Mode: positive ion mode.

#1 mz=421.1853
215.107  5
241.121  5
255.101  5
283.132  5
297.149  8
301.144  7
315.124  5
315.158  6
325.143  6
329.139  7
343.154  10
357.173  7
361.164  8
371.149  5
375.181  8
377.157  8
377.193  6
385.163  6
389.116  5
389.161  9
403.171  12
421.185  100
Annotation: C22H29O8+; most likely C22H28O8 as [M+H]+. No structure assigned. RT 380 s.

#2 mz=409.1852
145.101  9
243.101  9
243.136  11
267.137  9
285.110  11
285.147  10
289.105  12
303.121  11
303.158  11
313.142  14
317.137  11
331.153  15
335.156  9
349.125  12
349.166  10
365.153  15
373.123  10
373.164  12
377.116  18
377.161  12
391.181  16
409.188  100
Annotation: Best ion formula, uncertain: C21H29O8+. Estimated probability 0.81. RT 381 s.
Peaks:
  145.101 = C11H13+
  243.101 = C15H15O3+
  267.137 = C18H19O2+
  285.147 = C18H21O3+
  289.105 = C16H17O5+
  303.121 = C17H19O5+
  303.158 = C18H23O4+
  313.142 = C19H21O4+
  317.137 = C18H21O5+
  331.153 = C19H23O5+
  373.164 = C21H25O6+
  409.188 = C21H29O8+ precursor

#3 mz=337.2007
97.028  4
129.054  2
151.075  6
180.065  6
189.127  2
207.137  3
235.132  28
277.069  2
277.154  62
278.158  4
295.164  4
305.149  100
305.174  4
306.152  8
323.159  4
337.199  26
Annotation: The ion is C19H29O5+. This scan alone may not settle the call. Much of the strong signal is not assigned to this ion. RT 381 s.

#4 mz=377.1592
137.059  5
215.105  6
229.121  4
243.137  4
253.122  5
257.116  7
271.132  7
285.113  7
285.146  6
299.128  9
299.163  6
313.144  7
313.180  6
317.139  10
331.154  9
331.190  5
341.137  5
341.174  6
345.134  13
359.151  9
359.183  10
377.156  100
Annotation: The ion is C20H25O7+. Estimated probability 1.00. RT 383 s.
Peaks:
  137.059 = C8H9O2+
  215.105 = C14H15O2+
  229.121 = C15H17O2+
  243.137 = C16H19O2+
  253.122 = C17H17O2+
  257.116 = C16H17O3+
  271.132 = C17H19O3+
  299.128 = C18H19O4+
  299.163 = C19H23O3+
  331.154 = C19H23O5+
  341.137 = C20H21O5+
  377.156 = C20H25O7+ precursor

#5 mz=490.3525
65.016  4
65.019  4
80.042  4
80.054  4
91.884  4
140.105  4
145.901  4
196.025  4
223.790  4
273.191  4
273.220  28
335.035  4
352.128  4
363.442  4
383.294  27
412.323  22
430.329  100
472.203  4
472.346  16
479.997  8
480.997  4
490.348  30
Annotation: Best ion formula, uncertain: C29H48NO5+. This scan alone may not settle the call. Estimated probability 0.83. RT 385 s.
Peaks:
  273.220 = C19H29O+
  383.294 = C26H39O2+
  430.329 = C27H44NO3+
  490.348 = C29H48NO5+ precursor

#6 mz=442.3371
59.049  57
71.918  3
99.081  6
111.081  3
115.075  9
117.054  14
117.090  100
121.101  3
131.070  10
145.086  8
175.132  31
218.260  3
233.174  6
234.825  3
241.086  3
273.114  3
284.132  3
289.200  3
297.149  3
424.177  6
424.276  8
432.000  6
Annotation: [M+NH4]+ of C21H44O8, probably PPG (7), CC(O)COC(C)COC(C)COC(C)COC(C)COC(C)COC(C)CO. Likely class: Organooxygen compounds. Estimated probability 0.87. RT 388 s.
Peaks:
  59.049 = C3H7O+
  99.081 = C6H11O+
  115.075 = C6H11O2+
  117.054 = C5H9O3+
  117.090 = C6H13O2+
  131.070 = C6H11O3+
  145.086 = C7H13O3+
  175.132 = C9H19O3+
  233.174 = C12H25O4+
Ranked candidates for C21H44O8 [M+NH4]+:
  PPG (7), CC(O)COC(C)COC(C)COC(C)COC(C)COC(C)COC(C)CO 0.87
  none of these 0.13

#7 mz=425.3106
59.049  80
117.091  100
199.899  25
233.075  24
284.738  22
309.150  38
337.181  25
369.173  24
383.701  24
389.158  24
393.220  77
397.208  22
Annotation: [M+H]+ of C21H44O8, probably PPG (7), CC(O)COC(C)COC(C)COC(C)COC(C)COC(C)COC(C)CO. RT 389 s.

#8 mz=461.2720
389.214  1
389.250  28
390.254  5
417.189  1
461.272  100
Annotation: C21H42NaO9+; most likely C21H42O9 as [M+Na]+. No structure assigned. This scan alone may not settle the call. Estimated probability 0.92. RT 391 s.
Peaks:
  389.250 = C18H38NaO7+
  461.272 = C21H42NaO9+ precursor
Ranked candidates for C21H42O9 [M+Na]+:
  CCCCCCOCCOCCOCCOCCOCCOCCOCCC(=O)O 0.42
  CC(O)COC(C)COC(C)COC(C)COC(C)COC(C)COCCC(=O)O 0.06
  none of these 0.52

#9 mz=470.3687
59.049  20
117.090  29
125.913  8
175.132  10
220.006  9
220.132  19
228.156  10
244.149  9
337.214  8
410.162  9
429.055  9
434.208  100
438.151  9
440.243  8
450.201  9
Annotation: The ion is C23H52NO8+. This scan alone may not settle the call. RT 392 s.

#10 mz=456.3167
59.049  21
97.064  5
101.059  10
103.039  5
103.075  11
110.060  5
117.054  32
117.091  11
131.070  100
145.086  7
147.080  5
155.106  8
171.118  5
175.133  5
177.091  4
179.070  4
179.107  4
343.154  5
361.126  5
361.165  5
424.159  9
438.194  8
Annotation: C21H46NO9+; most likely C21H42O9 as [M+NH4]+. No structure assigned. This scan alone may not settle the call. Estimated probability 0.88. RT 394 s.
Peaks:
  59.049 = C3H7O+
  97.064 = C6H9O+
  101.059 = C5H9O2+
  103.039 = C4H7O3+
  103.075 = C5H11O2+
  117.054 = C5H9O3+
  117.091 = C6H13O2+
  131.070 = C6H11O3+
  145.086 = C7H13O3+
  147.080 = C10H11O+
  155.106 = C9H15O2+
  177.091 = C11H13O2+
  179.070 = C10H11O3+
  179.107 = C11H15O2+
Ranked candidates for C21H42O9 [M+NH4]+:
  CC(O)COC(C)COC(C)COC(C)COC(C)COC(C)COC(C)C(=O)O (in silico) 0.11
  CC(O)COC(C)COC(C)COC(C)COC(C)COC(C)COCCC(=O)O 0.04
  none of these 0.85

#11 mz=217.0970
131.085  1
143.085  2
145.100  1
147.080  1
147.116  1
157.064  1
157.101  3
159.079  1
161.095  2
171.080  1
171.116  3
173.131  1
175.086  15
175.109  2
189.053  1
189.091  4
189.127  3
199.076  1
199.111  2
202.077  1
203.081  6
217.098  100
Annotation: Mass differences fit C2H2O to 175.086. Ranked ion formulas (unconfirmed): C12H13N2O2+ 0.72. If C12H13N2O2+: fragments: 203.081 C11H11N2O2+, 175.086 C10H11N2O+, 161.095 C11H13O+, 159.079 C11H11O+, 157.064 C11H9O+, 147.080 C10H11O+, 145.100 C11H13+, 143.085 C11H11+, 131.085 C10H11+. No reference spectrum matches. RT 396 s.

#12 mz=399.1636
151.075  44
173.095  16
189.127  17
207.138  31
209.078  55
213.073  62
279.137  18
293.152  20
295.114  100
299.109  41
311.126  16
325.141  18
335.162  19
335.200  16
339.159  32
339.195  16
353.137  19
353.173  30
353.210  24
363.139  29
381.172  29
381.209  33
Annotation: Small ions: 151.075 C9H11O2+. Formula: undetermined. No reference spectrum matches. RT 397 s.

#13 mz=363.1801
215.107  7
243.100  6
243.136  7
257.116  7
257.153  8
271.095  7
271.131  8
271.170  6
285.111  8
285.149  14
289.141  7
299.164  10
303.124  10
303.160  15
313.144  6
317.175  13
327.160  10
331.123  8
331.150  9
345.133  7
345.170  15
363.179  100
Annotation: C20H27O6+; most likely C20H26O6 as [M+H]+. No structure assigned. RT 398 s.

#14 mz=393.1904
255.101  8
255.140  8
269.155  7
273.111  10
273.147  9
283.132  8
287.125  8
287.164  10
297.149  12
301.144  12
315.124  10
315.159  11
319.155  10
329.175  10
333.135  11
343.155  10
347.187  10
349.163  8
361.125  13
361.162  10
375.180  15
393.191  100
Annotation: C21H29O7+; most likely C21H28O7 as [M+H]+. No structure assigned. RT 399 s.

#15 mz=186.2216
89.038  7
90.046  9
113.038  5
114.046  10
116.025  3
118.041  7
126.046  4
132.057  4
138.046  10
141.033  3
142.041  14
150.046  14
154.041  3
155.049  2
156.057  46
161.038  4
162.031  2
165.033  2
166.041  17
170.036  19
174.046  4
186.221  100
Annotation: Formula: undetermined. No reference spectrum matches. RT 401 s.

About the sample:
Source given for the study: environmental samples
MS platform: LTQ Orbitrap Elite
Study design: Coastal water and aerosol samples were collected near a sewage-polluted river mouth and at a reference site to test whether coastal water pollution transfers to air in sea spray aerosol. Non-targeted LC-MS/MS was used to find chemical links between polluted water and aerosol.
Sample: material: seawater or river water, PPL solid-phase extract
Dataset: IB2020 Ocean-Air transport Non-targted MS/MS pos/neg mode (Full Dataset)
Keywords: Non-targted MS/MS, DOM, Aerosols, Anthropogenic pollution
